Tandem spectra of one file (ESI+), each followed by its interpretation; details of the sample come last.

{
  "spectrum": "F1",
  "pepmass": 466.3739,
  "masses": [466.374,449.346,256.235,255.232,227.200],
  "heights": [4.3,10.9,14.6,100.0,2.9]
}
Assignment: [M+NH4]+ of C24H48O7; a weak lead is CCCCCCCCCCCCCC(=O)OCCOCCOCCOCCOCCO or something close to it. Likely class: Fatty Acyls. (p = 0.67). Eluted at 7.0 min.
Peak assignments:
  255.232 C16H31O2+
  449.346 C24H49O7+ (loss of NH3)
  466.374 C24H52NO7+ (precursor)
Candidates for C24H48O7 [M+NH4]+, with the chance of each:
  67% CCCCCCCCCCCCCC(=O)OCCOCCOCCOCCOCCO
  33% other

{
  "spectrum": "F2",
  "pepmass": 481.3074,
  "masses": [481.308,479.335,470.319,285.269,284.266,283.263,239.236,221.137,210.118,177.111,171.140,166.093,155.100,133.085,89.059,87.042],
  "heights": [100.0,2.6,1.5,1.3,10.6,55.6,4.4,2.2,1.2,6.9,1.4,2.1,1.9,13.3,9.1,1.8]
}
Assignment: Tentative composition C29H46KO3+. Another ion of the same compound would help confirm this. (p = 0.52). Eluted at 7.4 min.
Peak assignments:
  239.236 C16H31O+
  283.263 C18H35O2+
  481.308 C29H46KO3+ (precursor)

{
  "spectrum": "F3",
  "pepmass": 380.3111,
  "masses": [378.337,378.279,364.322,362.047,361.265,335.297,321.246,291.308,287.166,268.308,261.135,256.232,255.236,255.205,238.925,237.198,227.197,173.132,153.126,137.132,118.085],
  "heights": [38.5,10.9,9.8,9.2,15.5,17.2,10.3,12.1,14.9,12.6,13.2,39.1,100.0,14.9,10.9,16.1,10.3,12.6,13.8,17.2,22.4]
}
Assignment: Small ions: 173.132 C13H17+, 137.132 C10H17+, 118.085 C5H12NO2+. No formula scored well. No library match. Eluted at 7.1 min.

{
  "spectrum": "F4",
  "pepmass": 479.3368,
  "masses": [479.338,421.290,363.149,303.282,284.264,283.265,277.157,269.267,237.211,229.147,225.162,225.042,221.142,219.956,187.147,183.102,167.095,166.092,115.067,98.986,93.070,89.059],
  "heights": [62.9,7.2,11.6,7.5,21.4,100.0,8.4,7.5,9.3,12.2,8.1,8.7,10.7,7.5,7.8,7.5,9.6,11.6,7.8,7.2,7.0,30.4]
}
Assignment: Tentative composition C28H47O6+. A better scan would help confirm this. Eluted at 7.3 min.

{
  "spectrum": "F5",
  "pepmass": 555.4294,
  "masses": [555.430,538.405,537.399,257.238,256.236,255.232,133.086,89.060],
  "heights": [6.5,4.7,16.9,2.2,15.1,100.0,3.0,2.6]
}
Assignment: Tentative composition C29H61O9+. What was isolated is the M+2 isotope of that ion. (p = 0.62). Eluted at 6.9 min.

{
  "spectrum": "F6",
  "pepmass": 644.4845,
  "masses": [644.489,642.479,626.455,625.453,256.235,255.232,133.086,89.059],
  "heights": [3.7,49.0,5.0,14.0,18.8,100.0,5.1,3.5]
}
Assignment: Tentative composition C34H71KNO7+. Another ion of the same compound would help confirm this. (p = 0.55). Eluted at 6.9 min.
Peak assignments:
  255.232 C16H31O2+
  644.489 C34H71KNO7+ (precursor)

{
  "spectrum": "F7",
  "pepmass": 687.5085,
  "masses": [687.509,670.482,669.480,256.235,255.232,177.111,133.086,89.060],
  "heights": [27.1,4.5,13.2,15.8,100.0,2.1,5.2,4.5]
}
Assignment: Tentative composition C35H73O12+. What was isolated is the M+2 isotope of that ion. (p = 0.71). Eluted at 6.9 min.

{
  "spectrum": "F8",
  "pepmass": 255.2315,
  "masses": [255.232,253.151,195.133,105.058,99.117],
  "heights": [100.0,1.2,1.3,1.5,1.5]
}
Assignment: Tentative composition C16H31O2+. Eluted at 7.0 min.

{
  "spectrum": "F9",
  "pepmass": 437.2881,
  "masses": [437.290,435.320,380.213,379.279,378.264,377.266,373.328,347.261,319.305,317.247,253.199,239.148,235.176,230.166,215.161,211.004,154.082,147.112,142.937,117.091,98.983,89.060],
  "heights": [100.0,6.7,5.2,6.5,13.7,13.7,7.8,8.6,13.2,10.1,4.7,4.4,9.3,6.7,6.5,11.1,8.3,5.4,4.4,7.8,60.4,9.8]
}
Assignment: Mass differences fit C2H4O2 to 377.266. Small ions: 147.112 C6H15N2O2+, 117.091 C6H13O2+, 89.060 C4H9O2+. No formula scored well. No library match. Eluted at 7.3 min.

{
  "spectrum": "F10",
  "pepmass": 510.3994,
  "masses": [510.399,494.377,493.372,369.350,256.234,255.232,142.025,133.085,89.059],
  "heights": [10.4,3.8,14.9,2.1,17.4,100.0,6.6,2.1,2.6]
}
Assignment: [M+NH4]+ of C26H52O8; a weak lead is CCCCCCCCCCCCCC(=O)OCCOCCOCCOCCOCCOCCO or something close to it. Likely class: Fatty Acyls. (p = 0.60). Eluted at 7.0 min.
Peak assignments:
  255.232 C16H31O2+
  493.372 C26H53O8+ (loss of NH3)
  510.399 C26H56NO8+ (precursor)
Candidates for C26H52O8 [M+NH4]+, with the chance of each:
  60% CCCCCCCCCCCCCC(=O)OCCOCCOCCOCCOCCOCCO
  40% other

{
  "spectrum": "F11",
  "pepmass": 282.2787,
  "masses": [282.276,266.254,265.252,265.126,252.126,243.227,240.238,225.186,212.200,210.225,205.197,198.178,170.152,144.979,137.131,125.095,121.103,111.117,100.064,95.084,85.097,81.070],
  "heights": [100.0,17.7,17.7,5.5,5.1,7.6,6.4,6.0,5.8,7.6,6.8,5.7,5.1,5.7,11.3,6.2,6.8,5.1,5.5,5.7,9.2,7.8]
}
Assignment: Mass differences fit NH3 to 265.252. Small ions: 111.117 C8H15+, 81.070 C6H9+. No formula scored well. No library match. Eluted at 7.2 min.

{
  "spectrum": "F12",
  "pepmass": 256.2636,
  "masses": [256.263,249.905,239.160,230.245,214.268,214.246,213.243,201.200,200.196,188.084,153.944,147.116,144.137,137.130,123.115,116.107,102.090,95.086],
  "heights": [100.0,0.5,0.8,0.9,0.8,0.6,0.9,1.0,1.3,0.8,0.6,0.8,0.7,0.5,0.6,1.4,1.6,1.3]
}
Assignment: C16H34NO+; most likely C16H33NO as [M+H]+. No structure assigned. Eluted at 7.1 min.

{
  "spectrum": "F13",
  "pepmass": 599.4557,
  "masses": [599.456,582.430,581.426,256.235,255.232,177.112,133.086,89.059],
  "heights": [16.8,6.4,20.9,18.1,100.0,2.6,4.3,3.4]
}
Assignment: Tentative composition C31H65O10+. What was isolated is the M+2 isotope of that ion. (p = 0.58). Eluted at 6.9 min.

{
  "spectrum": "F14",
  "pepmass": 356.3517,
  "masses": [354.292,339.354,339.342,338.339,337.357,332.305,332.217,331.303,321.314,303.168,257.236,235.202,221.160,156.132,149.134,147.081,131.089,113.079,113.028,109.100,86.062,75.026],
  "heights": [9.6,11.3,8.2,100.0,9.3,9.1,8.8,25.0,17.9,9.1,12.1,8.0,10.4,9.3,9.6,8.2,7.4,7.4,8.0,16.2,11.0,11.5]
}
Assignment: Tentative composition C22H46NO2+. (p = 0.86). Eluted at 7.1 min.
Peak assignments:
  109.100 C8H13+
  321.314 C22H41O+ (loss of H2O + NH3)
  338.339 C22H44NO+ (loss of H2O)

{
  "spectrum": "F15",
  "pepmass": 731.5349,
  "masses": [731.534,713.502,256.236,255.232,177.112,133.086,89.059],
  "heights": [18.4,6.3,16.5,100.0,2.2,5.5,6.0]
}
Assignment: Tentative composition C37H77O13+. What was isolated is the M+2 isotope of that ion. (p = 0.59). Eluted at 6.9 min.

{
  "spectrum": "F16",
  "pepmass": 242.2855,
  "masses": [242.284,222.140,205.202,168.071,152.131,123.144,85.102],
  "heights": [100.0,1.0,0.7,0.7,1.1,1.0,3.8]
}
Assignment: Ion formula C16H36N+; adduct and structure open. A better scan would help confirm this. Eluted at 7.1 min.

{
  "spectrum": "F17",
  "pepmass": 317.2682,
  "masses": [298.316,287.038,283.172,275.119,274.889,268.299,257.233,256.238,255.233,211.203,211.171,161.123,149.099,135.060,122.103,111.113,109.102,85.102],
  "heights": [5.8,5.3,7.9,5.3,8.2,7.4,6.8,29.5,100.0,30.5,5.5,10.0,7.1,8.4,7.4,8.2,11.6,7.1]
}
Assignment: Likely 2-(2-hydroxyethoxy)ethyl tetradecanoate, CCCCCCCCCCCCCC(=O)OCCOCCO or a close isomer (C18H36O4, [M+H]+). Likely class: Fatty Acyls. A better scan would help confirm this. (p = 0.70). Eluted at 7.1 min.
Peak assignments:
  85.102 C6H13+
  109.102 C8H13+
  255.233 C16H31O2+ (loss of C2H6O2)
Candidates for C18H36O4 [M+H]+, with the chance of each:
  70% 2-(2-hydroxyethoxy)ethyl tetradecanoate, CCCCCCCCCCCCCC(=O)OCCOCCO
  30% other

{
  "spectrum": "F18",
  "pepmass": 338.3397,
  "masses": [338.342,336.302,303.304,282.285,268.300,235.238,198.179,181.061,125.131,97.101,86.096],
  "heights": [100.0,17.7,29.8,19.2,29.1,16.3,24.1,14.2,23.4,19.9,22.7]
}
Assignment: Tentative composition C22H44NO+. A better scan would help confirm this. Eluted at 7.1 min.

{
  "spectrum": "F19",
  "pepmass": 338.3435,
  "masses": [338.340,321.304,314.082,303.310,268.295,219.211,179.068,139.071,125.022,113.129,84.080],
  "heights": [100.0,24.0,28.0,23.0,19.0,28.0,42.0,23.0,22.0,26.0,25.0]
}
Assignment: Tentative composition C22H44NO+. A better scan would help confirm this. Eluted at 7.1 min.

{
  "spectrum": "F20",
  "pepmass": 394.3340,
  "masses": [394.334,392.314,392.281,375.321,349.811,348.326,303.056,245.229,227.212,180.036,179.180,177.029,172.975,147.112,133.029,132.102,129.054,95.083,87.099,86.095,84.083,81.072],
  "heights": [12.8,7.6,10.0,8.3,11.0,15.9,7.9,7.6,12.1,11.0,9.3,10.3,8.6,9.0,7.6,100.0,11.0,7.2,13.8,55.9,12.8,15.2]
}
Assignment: Ion formula C24H44NO3+; adduct and structure open. A better scan would help confirm this. Eluted at 7.3 min.

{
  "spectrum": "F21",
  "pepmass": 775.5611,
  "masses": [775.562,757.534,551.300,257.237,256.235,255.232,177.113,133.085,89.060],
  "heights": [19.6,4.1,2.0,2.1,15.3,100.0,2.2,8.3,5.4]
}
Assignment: Tentative composition C39H81O14+. What was isolated is the M+2 isotope of that ion. (p = 0.67). Eluted at 6.8 min.

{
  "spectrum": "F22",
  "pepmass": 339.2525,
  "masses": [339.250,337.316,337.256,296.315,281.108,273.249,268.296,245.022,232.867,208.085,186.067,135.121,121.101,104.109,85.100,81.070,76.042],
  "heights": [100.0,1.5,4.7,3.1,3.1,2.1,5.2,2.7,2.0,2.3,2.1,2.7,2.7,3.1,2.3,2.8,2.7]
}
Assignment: Tentative composition C18H36NaO4+. A better scan would help confirm this. Eluted at 7.0 min.

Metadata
Source: Homo sapiens
Acquired on: maXis impact HD
Preparation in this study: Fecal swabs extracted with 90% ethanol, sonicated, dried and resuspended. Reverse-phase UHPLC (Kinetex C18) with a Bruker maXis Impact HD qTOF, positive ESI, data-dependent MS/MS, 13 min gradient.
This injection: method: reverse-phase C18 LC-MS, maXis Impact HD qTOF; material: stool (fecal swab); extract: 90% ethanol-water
Project: American Gut Phase 1 - Metabolomics
Keywords: human, stool, fecal, metabolome
